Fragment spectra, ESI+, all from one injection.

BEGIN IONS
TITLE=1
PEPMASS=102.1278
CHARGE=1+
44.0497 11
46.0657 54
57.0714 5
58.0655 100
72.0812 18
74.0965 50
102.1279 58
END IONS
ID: [M+H]+ of C6H15N, probably Triethylamine, CCN(CC)CC.
Candidates for C6H15N [M+H]+, with the chance of each: Triethylamine, CCN(CC)CC, p=0.80 | something else, p=0.20
Peak formulas, by exact mass: 44.0497 C2H6N+ (C4H10 lost) | 46.0657 C2H8N+ (C4H8 lost) | 58.0655 C3H8N+ (C3H8 lost) | 72.0812 C4H10N+ (C2H6 lost) | 74.0965 C4H12N+ (C2H4 lost) | 102.1279 C6H16N+ (precursor)

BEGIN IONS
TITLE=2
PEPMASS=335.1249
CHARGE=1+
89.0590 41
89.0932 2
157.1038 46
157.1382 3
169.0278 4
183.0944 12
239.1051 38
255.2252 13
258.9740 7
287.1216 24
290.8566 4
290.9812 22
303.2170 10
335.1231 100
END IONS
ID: Losses from the precursor: CH4S to 287.1216. Low-mass fragments fit 89.0590 C4H9O2+. Possible markers: 89.0590 (polyethylene glycol unit). No confident formula. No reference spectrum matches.

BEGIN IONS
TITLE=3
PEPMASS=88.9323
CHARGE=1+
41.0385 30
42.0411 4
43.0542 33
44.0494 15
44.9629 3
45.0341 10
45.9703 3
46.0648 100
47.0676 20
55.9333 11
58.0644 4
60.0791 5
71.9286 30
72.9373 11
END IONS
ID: Reads as iron adduct ion (FeHO2+).

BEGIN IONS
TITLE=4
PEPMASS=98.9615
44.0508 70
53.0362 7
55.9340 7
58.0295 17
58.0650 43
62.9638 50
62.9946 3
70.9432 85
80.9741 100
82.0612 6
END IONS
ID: Likely inorganic or metal-containing ion.

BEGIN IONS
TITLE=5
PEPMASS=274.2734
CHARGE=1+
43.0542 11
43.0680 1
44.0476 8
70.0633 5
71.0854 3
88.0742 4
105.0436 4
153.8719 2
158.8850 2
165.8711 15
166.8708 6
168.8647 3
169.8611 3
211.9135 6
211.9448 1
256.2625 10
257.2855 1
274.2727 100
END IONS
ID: Ion formula C16H36NO2+; adduct and structure open.

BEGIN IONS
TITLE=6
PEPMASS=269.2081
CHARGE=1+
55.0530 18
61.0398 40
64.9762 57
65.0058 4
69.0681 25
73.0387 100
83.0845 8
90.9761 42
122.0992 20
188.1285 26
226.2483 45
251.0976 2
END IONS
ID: No confident formula. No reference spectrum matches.

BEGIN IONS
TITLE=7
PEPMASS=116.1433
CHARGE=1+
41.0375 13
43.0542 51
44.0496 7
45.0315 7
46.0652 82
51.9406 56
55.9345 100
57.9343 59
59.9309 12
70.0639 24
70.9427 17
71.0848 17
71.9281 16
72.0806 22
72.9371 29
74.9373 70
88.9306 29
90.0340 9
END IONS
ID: Ion C7H18N+, likely [M+H]+ of C7H17N; structure open. Much of the strong signal is not assigned to this ion.

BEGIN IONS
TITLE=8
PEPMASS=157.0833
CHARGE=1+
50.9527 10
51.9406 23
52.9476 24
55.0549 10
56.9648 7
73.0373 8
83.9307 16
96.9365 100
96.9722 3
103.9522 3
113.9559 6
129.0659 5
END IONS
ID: Likely inorganic or metal-containing ion.

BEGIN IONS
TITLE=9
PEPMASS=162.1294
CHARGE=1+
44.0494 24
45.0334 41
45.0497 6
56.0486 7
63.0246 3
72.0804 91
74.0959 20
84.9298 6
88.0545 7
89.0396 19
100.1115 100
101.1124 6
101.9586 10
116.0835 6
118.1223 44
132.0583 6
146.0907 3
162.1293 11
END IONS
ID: Low-mass fragments fit 100.1115 C6H14N+, 74.0959 C4H12N+, 72.0804 C4H10N+, 44.0494 C2H6N+. No confident formula. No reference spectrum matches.

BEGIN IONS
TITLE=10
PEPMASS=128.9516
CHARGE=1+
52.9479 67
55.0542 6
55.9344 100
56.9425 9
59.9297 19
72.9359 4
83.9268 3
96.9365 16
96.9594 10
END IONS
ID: Likely inorganic or metal-containing ion.

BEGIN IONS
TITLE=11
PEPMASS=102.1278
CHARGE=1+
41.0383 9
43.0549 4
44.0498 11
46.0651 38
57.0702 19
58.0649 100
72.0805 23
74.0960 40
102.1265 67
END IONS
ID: [M+H]+ of C6H15N, probably Triethylamine, CCN(CC)CC.
Candidates for C6H15N [M+H]+, with the chance of each: Triethylamine, CCN(CC)CC, p=0.80 | something else, p=0.20
Peak formulas, by exact mass: 41.0383 C3H5+ (C3H11N lost) | 44.0498 C2H6N+ (C4H10 lost) | 46.0651 C2H8N+ (C4H8 lost) | 57.0702 C4H9+ (C2H7N lost) | 58.0649 C3H8N+ (C3H8 lost) | 72.0805 C4H10N+ (C2H6 lost) | 74.0960 C4H12N+ (C2H4 lost) | 102.1265 C6H16N+ (precursor)

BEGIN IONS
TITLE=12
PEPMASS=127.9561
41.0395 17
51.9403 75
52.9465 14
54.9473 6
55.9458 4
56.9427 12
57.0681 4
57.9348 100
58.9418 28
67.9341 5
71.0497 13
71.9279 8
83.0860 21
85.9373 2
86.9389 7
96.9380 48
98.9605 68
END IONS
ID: Likely inorganic or metal-containing ion.

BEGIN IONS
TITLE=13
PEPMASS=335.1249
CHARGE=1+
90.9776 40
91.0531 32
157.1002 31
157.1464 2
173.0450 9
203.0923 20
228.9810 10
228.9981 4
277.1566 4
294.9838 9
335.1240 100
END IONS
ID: Ion formula probably C19H20NaO4+.

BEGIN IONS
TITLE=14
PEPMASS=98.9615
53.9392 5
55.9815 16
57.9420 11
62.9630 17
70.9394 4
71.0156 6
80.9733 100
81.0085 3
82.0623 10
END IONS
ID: Likely inorganic or metal-containing ion.

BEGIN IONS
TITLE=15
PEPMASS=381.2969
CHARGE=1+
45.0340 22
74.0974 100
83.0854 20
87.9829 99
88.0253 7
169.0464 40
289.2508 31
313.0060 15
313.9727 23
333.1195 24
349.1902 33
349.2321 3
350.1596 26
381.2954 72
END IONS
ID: Low-mass fragments fit 83.0854 C6H11+, 45.0340 C2H5O+. No confident formula. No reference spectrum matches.

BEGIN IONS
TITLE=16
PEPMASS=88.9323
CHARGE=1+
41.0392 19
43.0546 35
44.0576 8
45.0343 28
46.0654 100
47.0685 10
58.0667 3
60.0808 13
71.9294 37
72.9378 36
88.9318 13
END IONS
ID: Reads as iron adduct ion (FeHO2+).

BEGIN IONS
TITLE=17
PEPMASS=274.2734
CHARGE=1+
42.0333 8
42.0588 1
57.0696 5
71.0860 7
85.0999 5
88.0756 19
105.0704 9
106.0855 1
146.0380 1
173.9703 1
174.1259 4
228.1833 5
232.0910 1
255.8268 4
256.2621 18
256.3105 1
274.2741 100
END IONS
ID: Tentatively Lauryldiethanolamine, CCCCCCCCCCCCN(CCO)CCO or a related isomer (C16H35NO2, [M+H]+).
Candidates, with the chance of each: Lauryldiethanolamine, CCCCCCCCCCCCN(CCO)CCO as [M+H]+, p=0.33 | Palmitic acid, CCCCCCCCCCCCCCCC(=O)O as [M+NH4]+, p=0.18 | something else, p=0.49
Peak formulas, by exact mass: 42.0333 C2H4N+ | 57.0696 C4H9+ | 71.0860 C5H11+ | 88.0756 C4H10NO+ (C12H26O lost) | 106.0855 C4H12NO2+ (C12H24 lost) | 256.2621 C16H34NO+ (H2O lost) | 274.2741 C16H36NO2+ (precursor)

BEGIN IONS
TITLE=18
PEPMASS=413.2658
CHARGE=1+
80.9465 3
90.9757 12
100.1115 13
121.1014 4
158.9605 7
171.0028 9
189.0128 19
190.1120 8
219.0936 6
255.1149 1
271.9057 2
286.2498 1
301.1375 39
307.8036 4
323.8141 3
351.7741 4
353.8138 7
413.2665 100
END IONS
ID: Ion formula C24H38NaO4+; adduct and structure open.

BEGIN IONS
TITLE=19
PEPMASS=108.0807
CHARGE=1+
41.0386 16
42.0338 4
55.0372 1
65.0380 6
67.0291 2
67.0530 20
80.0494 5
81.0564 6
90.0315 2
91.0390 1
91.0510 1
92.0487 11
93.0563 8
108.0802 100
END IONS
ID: Ion formula C7H10N+; adduct and structure open.
Peak formulas, by exact mass: 41.0386 C3H5+ (C4H5N lost) | 42.0338 C2H4N+ (C5H6 lost) | 65.0380 C5H5+ (C2H5N lost) | 80.0494 C5H6N+ (C2H4 lost) | 92.0487 C6H6N+ (CH4 lost) | 93.0563 C6H7N+• | 108.0802 C7H10N+ (precursor)

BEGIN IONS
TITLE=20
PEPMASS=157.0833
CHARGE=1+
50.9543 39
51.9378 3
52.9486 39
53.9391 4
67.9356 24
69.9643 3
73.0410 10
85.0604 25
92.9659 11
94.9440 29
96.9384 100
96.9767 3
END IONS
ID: Likely inorganic or metal-containing ion. A better scan would help confirm this.

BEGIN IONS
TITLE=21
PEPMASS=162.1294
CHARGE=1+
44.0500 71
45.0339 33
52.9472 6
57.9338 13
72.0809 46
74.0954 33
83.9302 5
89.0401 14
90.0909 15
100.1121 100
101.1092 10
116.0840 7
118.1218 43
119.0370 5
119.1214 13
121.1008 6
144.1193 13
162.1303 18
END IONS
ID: Losses from the precursor: H2O to 144.1193. Low-mass fragments fit 100.1121 C6H14N+, 74.0954 C4H12N+, 72.0809 C4H10N+, 44.0500 C2H6N+. No confident formula. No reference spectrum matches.

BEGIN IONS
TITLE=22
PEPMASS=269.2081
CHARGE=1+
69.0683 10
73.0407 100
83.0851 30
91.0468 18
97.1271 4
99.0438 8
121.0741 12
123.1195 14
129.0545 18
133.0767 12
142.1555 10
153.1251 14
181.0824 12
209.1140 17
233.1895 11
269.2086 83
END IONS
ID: No confident formula. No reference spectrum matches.

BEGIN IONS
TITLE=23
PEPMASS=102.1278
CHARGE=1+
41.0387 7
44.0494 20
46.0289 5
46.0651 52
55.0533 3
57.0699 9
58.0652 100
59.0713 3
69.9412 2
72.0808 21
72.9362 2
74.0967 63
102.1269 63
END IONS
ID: [M+H]+ of C6H15N, probably Triethylamine, CCN(CC)CC. Class: Organonitrogen compounds.
Candidates for C6H15N [M+H]+, with the chance of each: Triethylamine, CCN(CC)CC, p=0.80 | something else, p=0.20
Peak formulas, by exact mass: 41.0387 C3H5+ (C3H11N lost) | 44.0494 C2H6N+ (C4H10 lost) | 46.0651 C2H8N+ (C4H8 lost) | 57.0699 C4H9+ (C2H7N lost) | 58.0652 C3H8N+ (C3H8 lost) | 72.0808 C4H10N+ (C2H6 lost) | 74.0967 C4H12N+ (C2H4 lost) | 102.1269 C6H16N+ (precursor)

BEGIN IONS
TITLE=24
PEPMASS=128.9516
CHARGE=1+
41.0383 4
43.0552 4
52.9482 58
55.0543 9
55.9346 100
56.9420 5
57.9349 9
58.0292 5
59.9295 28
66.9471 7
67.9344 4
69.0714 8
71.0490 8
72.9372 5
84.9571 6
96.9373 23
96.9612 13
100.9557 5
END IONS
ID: Likely inorganic or metal-containing ion.

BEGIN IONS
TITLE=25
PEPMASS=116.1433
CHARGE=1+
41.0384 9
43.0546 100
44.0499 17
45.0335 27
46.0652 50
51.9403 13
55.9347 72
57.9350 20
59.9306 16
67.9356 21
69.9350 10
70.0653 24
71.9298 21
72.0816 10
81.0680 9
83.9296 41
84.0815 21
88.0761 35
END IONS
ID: Ion C7H18N+, likely [M+H]+ of C7H17N; structure open. Much of the strong signal is not assigned to this ion.

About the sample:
Sample origin: Homo sapiens
Mass spectrometer: 6545 Q-TOF LC/MS
Project: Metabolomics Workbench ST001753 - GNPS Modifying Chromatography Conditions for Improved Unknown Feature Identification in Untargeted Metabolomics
